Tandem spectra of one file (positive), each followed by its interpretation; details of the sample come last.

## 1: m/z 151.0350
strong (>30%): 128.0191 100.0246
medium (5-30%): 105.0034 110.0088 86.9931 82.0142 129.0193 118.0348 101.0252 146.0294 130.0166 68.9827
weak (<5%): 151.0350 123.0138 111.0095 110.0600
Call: Likely magnesium adduct ion: MgC5H7N2O2+. (p = 0.79). RT = 4.4 min

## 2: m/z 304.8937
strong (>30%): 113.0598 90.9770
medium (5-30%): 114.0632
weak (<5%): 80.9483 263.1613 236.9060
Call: Reads as inorganic or metal-containing ion. This scan alone may not settle the call. (p = 0.71). RT = 4.3 min

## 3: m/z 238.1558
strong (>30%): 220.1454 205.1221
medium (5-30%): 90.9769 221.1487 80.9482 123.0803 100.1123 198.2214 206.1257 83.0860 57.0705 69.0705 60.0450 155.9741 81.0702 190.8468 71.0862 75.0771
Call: Ranked ion formulas (unconfirmed): C10H25NO3P+ (score 0.69, explains 43%). If right, neutral C10H24NO3P, [M+H]+. Under C10H25NO3P+: main product ions: 100.1123 C6H14N+, 83.0860 C6H11+, 81.0702 C6H9+, 71.0862 C5H11+, 69.0705 C5H9+, 57.0705 C4H9+. Losses from the precursor: H2O to 220.1454. RT = 4.4 min

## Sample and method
Source: Homo sapiens
Acquired on: Q Exactive
Run details: material: blood plasma
Title: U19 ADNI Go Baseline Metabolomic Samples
